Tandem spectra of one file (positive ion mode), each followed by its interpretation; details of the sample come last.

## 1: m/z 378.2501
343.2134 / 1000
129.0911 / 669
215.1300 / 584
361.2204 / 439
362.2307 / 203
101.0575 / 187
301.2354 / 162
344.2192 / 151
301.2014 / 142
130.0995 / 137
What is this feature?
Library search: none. No confident formula. Neutral losses: H2O + NH3 to 343.2134. RT 304 s.

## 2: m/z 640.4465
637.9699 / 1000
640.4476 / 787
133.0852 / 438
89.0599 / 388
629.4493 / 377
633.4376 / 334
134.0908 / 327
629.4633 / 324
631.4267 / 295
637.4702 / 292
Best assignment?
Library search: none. No confident formula. Fragments with one fitting formula: 89.0599 C4H9O2+. RT 509 s.

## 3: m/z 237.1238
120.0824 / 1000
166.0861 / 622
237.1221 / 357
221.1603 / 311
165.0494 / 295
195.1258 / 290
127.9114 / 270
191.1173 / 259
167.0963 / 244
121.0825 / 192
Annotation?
The ion is C12H17N2O3+. Much of the strong signal is not assigned to this ion. RT 80 s.

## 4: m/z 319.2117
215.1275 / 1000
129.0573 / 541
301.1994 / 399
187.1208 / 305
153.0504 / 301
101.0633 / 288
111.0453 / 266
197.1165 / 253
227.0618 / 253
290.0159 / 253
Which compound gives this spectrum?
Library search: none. Ranked ion formulas (unconfirmed): C17H27N4O2+, score 0.09. Neutral losses: H2O to 301.1994. Fragments with one fitting formula: 111.0453 C6H7O2+. RT 253 s.

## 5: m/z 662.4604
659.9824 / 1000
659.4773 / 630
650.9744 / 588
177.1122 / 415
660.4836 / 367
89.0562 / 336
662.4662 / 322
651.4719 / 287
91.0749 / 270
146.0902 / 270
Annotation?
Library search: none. No confident formula. Fragments with one fitting formula: 91.0749 C4H11O2+. RT 508 s.

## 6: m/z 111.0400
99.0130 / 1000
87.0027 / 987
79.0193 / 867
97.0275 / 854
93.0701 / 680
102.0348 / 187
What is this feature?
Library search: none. No confident formula. RT 104 s.

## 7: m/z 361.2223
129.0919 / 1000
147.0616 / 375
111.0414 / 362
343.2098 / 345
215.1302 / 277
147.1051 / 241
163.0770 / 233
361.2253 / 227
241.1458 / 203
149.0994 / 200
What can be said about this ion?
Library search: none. No confident formula. Neutral losses: H2O to 343.2098. Fragments with one fitting formula: 129.0919 C7H13O2+. RT 302 s.

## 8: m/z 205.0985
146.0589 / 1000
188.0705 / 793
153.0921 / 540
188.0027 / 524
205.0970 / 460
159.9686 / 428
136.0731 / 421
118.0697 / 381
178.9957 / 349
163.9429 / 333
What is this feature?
Ion C11H13N2O2+, likely [M+H]+ of C11H12N2O2; structure open. RT 101 s.

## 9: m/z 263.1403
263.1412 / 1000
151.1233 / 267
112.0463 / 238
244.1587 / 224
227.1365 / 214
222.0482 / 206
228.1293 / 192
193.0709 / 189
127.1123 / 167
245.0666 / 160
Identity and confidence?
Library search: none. No confident formula. Fragments with one fitting formula: 151.1233 C9H15N2+. RT 114 s.

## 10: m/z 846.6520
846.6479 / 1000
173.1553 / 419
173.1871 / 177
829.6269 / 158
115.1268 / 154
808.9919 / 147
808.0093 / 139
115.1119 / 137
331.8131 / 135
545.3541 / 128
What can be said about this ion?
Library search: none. No confident formula. Neutral losses: NH3 to 829.6269. RT 474 s.

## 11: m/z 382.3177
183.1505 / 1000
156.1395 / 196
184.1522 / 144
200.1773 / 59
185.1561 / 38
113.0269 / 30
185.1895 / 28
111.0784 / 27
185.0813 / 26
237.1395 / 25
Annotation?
Ion formula probably C20H40N5O2+. This ion alone may not settle the call. Confidence 0.77. RT 203 s.
Peaks:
183.1505 C10H19N2O+
156.1395 C9H18NO+

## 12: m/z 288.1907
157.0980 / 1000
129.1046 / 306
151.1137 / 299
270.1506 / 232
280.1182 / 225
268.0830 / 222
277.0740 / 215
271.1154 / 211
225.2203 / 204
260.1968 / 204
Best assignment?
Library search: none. No confident formula. Neutral losses: CO to 260.1968. RT 141 s.

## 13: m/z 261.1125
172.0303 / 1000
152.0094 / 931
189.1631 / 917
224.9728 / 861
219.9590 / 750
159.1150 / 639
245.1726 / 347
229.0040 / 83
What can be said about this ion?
Ion formula probably C13H18NaO4+. This ion alone may not settle the call. RT 311 s.

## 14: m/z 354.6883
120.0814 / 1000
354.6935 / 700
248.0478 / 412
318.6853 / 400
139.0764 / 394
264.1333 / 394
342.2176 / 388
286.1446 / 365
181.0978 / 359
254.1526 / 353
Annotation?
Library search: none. No confident formula. Fragments with one fitting formula: 120.0814 C8H10N+. RT 131 s.

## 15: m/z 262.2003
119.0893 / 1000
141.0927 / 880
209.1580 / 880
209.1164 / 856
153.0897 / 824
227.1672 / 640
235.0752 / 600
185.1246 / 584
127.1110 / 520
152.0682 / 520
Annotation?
Ion formula probably C13H28NO4+. This scan alone may not settle the call. Much of the strong signal is not assigned to this ion. RT 168 s.

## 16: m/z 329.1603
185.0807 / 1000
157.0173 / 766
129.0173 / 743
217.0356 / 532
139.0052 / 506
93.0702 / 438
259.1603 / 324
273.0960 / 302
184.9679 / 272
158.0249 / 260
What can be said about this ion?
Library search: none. No confident formula. Neutral losses: C4H8 to 273.0960. Fragments with one fitting formula: 93.0702 C7H9+. RT 422 s.

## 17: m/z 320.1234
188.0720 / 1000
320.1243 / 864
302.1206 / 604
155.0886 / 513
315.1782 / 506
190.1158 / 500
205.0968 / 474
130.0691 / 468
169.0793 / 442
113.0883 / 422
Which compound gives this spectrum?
Ion formula probably C15H18N3O5+. This scan alone may not settle the call. RT 131 s.

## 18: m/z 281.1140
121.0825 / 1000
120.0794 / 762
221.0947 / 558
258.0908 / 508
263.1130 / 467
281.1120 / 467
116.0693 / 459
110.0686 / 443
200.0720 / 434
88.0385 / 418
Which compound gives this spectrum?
Ion formula probably C13H17N2O5+. RT 82 s.

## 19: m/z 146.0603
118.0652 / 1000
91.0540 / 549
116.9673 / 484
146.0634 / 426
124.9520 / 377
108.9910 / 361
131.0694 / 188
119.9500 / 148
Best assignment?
The ion is C9H8NO+. RT 86 s.

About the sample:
Source: Homo sapiens
Mass spectrometer: maXis
Clinical group: healthy
Time: week 9
Material: skin swab, Foot
Treatment: personal products resumed
Method: C18 positive ESI, maXis Q-TOF
Title: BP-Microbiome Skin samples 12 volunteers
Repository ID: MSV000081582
